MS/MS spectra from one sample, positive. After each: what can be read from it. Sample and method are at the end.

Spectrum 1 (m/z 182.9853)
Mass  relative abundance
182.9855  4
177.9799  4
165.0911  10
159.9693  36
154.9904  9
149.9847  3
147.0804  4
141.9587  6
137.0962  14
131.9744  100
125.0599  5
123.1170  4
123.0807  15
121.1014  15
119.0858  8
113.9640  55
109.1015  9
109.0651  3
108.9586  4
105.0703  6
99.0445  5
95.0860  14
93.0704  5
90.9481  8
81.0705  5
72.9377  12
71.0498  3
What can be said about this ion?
Probably not a sample metabolite as such: iron adduct ion, FeC5H7N2O2+. This scan alone may not settle the call. Observed at 298 s.

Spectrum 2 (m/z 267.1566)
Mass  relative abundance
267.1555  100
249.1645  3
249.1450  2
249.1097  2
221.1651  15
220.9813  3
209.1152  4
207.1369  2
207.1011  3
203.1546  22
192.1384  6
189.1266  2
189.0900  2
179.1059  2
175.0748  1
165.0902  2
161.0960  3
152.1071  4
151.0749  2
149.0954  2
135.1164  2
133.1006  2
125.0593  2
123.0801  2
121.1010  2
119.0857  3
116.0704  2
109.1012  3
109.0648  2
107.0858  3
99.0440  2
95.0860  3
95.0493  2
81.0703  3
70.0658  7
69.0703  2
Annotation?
Small ions: 109.1012 C8H13+, 99.0440 C5H7O2+, 95.0860 C7H11+, 81.0703 C6H9+, 70.0658 C4H8N+, 69.0703 C5H9+. Commonly read as 70.0658 (proline immonium), though other structures fit. Formula: undetermined. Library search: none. Observed at 299 s.

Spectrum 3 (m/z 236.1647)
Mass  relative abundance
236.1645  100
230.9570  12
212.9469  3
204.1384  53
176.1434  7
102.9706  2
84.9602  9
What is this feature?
Ion formula C14H22NO2+; adduct and structure open. This scan alone may not settle the call. Observed at 309 s.
Fragment ions: 176.1434 C12H18N+ (C2H4O2 lost); 204.1384 C13H18NO+ (CH4O lost); 236.1645 C14H22NO2+ precursor

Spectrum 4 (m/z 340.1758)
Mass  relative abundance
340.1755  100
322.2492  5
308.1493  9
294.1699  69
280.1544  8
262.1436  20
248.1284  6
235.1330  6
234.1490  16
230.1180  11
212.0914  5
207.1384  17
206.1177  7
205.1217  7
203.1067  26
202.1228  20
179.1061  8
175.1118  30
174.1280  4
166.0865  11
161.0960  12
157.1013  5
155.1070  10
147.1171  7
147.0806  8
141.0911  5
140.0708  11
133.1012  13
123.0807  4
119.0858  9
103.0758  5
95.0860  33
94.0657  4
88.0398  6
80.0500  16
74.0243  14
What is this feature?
C17H26NO6+; most likely C17H25NO6 as [M+H]+. No structure assigned. Likely class: Carboxylic acids and derivatives. Observed at 312 s.
Fragment ions: 74.0243 C2H4NO2+; 80.0500 C5H6N+; 88.0398 C3H6NO2+; 94.0657 C6H8N+; 95.0860 C7H11+; 103.0758 C5H11O2+; 119.0858 C9H11+; 123.0807 C8H11O+; 133.1012 C10H13+; 140.0708 C7H10NO2+; 141.0911 C8H13O2+; 147.0806 C10H11O+; 147.1171 C11H15+; 155.1070 C9H15O2+; 157.1013 C12H13+; 161.0960 C11H13O+; 166.0865 C9H12NO2+; 174.1280 C12H16N+; 175.1118 C12H15O+; 202.1228 C13H16NO+; 203.1067 C13H15O2+; 206.1177 C12H16NO2+; 207.1384 C13H19O2+; 212.0914 C10H14NO4+; 230.1180 C14H16NO2+; 234.1490 C14H20NO2+; 235.1330 C14H19O3+; 248.1284 C14H18NO3+ (C3H8O3 lost); 280.1544 C15H22NO4+ (C2H4O2 lost); 308.1493 C16H22NO5+ (CH4O lost); 340.1755 C17H26NO6+ precursor

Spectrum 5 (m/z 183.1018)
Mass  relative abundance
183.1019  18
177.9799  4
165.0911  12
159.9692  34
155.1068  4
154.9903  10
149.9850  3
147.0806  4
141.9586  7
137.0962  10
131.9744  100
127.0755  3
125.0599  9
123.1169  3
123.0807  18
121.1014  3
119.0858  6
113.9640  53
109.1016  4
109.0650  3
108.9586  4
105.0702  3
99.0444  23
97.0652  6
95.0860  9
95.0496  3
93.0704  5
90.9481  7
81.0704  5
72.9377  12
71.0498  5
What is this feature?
C10H15O3+; most likely C10H14O3 as [M+H]+. No structure assigned. Much of the strong signal is not assigned to this ion. Observed at 317 s.

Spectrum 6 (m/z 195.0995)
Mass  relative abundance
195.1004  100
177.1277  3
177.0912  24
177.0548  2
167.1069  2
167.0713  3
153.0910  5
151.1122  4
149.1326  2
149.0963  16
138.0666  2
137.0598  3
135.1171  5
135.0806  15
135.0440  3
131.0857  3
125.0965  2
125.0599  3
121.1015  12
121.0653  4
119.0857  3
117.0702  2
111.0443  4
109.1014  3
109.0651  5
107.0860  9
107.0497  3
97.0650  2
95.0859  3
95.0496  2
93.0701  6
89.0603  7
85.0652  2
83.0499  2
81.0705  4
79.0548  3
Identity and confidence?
Best ion formula, uncertain: C9H16NaO3+. Observed at 325 s.
Fragment ions: 79.0548 C6H7+; 81.0705 C6H9+; 83.0499 C5H7O+; 85.0652 C5H9O+; 89.0603 C4H9O2+; 93.0701 C7H9+; 95.0496 C6H7O+; 95.0859 C7H11+; 97.0650 C6H9O+ (C3H7NaO2 lost); 107.0497 C7H7O+ (C2H9NaO2 lost); 107.0860 C8H11+ (CH5NaO3 lost); 109.0651 C7H9O+ (C2H7NaO2 lost); 109.1014 C8H13+ (CH3NaO3 lost); 111.0443 C6H7O2+ (C3H9NaO lost); 117.0702 C9H9+ (H7NaO3 lost); 119.0857 C9H11+ (H5NaO3 lost); 121.0653 C8H9O+ (CH7NaO2 lost); 121.1015 C9H13+ (H3NaO3 lost); 125.0599 C7H9O2+ (C2H7NaO lost); 125.0965 C8H13O+ (CH3NaO2 lost); 135.0806 C9H11O+ (H5NaO2 lost); 153.0910 C9H13O2+ (H3NaO lost); 195.1004 C9H16NaO3+ precursor

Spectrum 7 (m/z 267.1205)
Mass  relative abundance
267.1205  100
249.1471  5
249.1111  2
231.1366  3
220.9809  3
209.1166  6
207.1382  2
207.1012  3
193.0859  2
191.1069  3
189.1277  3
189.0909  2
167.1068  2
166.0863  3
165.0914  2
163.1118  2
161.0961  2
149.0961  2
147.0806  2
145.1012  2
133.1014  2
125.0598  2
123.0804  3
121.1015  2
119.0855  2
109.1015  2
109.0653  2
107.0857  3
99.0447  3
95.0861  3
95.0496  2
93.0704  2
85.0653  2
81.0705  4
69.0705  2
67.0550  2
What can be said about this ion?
C12H20NaO5+; most likely C12H20O5 as [M+Na]+. No structure assigned. This scan alone may not settle the call. Observed at 328 s.
Fragment ions: 67.0550 C5H7+; 69.0705 C5H9+; 81.0705 C6H9+; 85.0653 C5H9O+; 93.0704 C7H9+; 95.0496 C6H7O+; 95.0861 C7H11+; 99.0447 C5H7O2+; 107.0857 C8H11+; 109.0653 C7H9O+; 109.1015 C8H13+; 119.0855 C9H11+; 121.1015 C9H13+; 123.0804 C8H11O+; 125.0598 C7H9O2+; 133.1014 C10H13+; 145.1012 C11H13+; 147.0806 C10H11O+; 149.0961 C10H13O+; 161.0961 C11H13O+; 163.1118 C11H15O+; 165.0914 C10H13O2+; 167.1068 C10H15O2+; 189.0909 C12H13O2+ (H7NaO3 lost); 191.1069 C12H15O2+ (H5NaO3 lost); 193.0859 C11H13O3+ (CH7NaO2 lost); 249.1111 C12H18NaO4+ (H2O lost); 267.1205 C12H20NaO5+ precursor

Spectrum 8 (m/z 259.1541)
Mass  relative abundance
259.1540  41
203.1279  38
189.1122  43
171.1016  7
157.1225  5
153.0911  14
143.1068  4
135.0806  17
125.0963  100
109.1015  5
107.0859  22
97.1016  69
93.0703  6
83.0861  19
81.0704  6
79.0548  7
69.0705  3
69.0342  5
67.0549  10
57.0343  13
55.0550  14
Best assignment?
C13H23O5+; most likely C13H22O5 as [M+H]+. No structure assigned. Likely class: Fatty Acyls. Observed at 335 s.
Ranked candidates for C13H22O5 [M+H]+: COC(=O)CCCCCCCC(=O)OCC1CO1 (in silico), p=0.05; 9-[(3-methyloxiran-2-yl)methoxy]-9-oxononanoic acid, CC1OC1COC(=O)CCCCCCCC(=O)O, p=0.04; 10-(oxiran-2-ylmethoxy)-10-oxodecanoic acid, O=C(O)CCCCCCCCC(=O)OCC1CO1, p=0.03; other, p=0.88
Fragment ions: 55.0550 C4H7+; 57.0343 C3H5O+; 67.0549 C5H7+; 69.0342 C4H5O+; 79.0548 C6H7+; 81.0704 C6H9+; 83.0861 C6H11+; 93.0703 C7H9+; 97.1016 C7H13+; 107.0859 C8H11+; 109.1015 C8H13+; 125.0963 C8H13O+; 135.0806 C9H11O+; 153.0911 C9H13O2+; 157.1225 C9H17O2+; 171.1016 C9H15O3+ (C4H8O2 lost); 189.1122 C9H17O4+ (C4H6O lost); 203.1279 C10H19O4+ (C3H4O lost); 259.1540 C13H23O5+ precursor

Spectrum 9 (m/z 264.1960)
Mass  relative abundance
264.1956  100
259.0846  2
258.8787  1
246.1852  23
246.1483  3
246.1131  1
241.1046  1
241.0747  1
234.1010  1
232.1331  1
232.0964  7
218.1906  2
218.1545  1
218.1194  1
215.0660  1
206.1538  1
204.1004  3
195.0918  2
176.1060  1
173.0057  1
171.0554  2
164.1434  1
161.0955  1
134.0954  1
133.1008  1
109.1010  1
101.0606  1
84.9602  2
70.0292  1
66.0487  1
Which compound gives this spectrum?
C16H26NO2+; most likely C16H25NO2 as [M+H]+. No structure assigned. Observed at 339 s.
Ranked candidates for C16H25NO2 [M+H]+: Fawcettimine, CC1CC2CC(=O)C3CCCN4CCCC23C4(O)C1, p=0.16; Lycodoline, CC1CC2CC(=O)C3CCCN4CCCC2(O)C34C1, p=0.11; CC1CC(O)C23CCCN4CCCC42C(=O)CC3C1, p=0.06; other, p=0.67
Fragment ions: 70.0292 C3H4NO+; 218.1545 C14H20NO+ (C2H6O lost); 218.1906 C15H24N+ (CH2O2 lost); 246.1852 C16H24NO+ (H2O lost); 264.1956 C16H26NO2+ precursor

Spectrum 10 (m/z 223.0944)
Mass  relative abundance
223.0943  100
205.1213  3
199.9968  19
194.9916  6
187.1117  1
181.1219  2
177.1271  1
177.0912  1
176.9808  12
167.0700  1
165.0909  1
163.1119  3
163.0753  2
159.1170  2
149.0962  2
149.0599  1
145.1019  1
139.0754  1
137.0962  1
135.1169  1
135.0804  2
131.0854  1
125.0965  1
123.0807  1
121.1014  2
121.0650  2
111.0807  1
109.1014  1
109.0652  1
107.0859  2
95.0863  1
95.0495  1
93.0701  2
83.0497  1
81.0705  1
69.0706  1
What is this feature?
C10H16NaO4+; most likely C10H16O4 as [M+Na]+. No structure assigned. Observed at 344 s.

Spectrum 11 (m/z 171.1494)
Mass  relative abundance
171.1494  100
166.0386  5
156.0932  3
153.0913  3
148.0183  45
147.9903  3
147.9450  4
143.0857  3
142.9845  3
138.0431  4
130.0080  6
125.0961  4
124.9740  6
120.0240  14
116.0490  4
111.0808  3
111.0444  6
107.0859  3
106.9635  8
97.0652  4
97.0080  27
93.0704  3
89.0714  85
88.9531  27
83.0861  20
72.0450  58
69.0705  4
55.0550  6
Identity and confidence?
Tentatively 3-Cyclohexyl-1,1-dimethylurea, CN(C)C(=O)NC1CCCCC1 (C9H18N2O, [M+H]+). Observed at 344 s.
Ranked candidates for C9H18N2O [M+H]+: 3-Cyclohexyl-1,1-dimethylurea, CN(C)C(=O)NC1CCCCC1, p=0.50; other, p=0.50
Fragment ions: 55.0550 C4H7+; 69.0705 C5H9+; 72.0450 C3H6NO+ (C6H13N lost); 83.0861 C6H11+ (C3H8N2O lost); 89.0714 C3H9N2O+ (C6H10 lost); 97.0652 C6H9O+ (C3H10N2 lost); 125.0961 C8H13O+ (CH6N2 lost); 171.1494 C9H19N2O+ precursor

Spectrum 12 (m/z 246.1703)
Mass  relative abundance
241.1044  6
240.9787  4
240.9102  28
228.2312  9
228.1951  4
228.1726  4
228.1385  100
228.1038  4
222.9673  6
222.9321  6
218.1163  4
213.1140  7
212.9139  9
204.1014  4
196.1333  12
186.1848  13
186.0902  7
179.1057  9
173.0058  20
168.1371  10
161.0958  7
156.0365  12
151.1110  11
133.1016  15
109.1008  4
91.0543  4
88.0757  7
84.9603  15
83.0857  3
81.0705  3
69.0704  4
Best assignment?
Best ion formula, uncertain: C12H24NO4+. Another ion of the same compound would help confirm this. Observed at 345 s.

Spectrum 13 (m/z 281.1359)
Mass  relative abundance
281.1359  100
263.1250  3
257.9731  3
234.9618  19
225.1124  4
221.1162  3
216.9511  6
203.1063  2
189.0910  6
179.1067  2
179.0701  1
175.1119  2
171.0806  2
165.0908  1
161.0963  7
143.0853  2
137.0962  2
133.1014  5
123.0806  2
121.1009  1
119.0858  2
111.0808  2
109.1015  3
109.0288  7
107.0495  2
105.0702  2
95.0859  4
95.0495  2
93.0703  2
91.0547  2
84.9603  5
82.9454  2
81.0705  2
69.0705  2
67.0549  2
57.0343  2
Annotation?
Precursor loses H2O to 263.1250, C2H4O2 to 221.1162. Small ions: 137.0962 C9H13O+, 123.0806 C8H11O+, 119.0858 C9H11+, 111.0808 C7H11O+, 109.1015 C8H13+, 105.0702 C8H9+, 95.0859 C7H11+, 95.0495 C6H7O+, 93.0703 C7H9+, 91.0547 C7H7+, 81.0705 C6H9+, 69.0705 C5H9+, 67.0549 C5H7+. Formula: undetermined. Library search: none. Observed at 348 s.

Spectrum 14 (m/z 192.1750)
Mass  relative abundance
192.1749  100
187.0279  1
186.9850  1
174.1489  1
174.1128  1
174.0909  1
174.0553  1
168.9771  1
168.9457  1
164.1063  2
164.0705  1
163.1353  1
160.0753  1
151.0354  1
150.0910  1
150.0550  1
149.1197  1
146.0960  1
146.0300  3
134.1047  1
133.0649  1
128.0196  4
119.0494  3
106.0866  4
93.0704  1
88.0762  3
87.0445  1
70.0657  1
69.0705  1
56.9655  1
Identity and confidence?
Small ions: 93.0704 C7H9+, 70.0657 C4H8N+, 69.0705 C5H9+. Formula: undetermined. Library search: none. Observed at 353 s.

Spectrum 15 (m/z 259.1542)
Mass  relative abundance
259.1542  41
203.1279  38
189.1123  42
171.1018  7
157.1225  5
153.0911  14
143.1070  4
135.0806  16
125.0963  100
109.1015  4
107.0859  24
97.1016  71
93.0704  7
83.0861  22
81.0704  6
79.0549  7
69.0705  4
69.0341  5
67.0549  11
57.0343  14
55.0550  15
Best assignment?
C13H23O5+; most likely C13H22O5 as [M+H]+. No structure assigned. Likely class: Fatty Acyls. Observed at 383 s.
Ranked candidates for C13H22O5 [M+H]+: COC(=O)CCCCCCCC(=O)OCC1CO1 (in silico), p=0.05; 9-[(3-methyloxiran-2-yl)methoxy]-9-oxononanoic acid, CC1OC1COC(=O)CCCCCCCC(=O)O, p=0.04; 10-(oxiran-2-ylmethoxy)-10-oxodecanoic acid, O=C(O)CCCCCCCCC(=O)OCC1CO1, p=0.03; other, p=0.88
Fragment ions: 55.0550 C4H7+; 57.0343 C3H5O+; 67.0549 C5H7+; 69.0341 C4H5O+; 79.0549 C6H7+; 81.0704 C6H9+; 83.0861 C6H11+; 93.0704 C7H9+; 97.1016 C7H13+; 107.0859 C8H11+; 109.1015 C8H13+; 125.0963 C8H13O+; 135.0806 C9H11O+; 153.0911 C9H13O2+; 157.1225 C9H17O2+; 171.1018 C9H15O3+ (C4H8O2 lost); 189.1123 C9H17O4+ (C4H6O lost); 203.1279 C10H19O4+ (C3H4O lost); 259.1542 C13H23O5+ precursor

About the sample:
Source given for the study: environmental samples
Preparation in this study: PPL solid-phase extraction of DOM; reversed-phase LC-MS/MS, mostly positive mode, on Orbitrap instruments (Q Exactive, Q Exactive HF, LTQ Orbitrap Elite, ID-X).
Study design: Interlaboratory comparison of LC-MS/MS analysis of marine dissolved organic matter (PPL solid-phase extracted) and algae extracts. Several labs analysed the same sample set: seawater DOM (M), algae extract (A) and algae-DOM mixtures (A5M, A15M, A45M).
Run details: extract: PPL solid-phase extraction; method: laboratory 7; material: algae extract
Project: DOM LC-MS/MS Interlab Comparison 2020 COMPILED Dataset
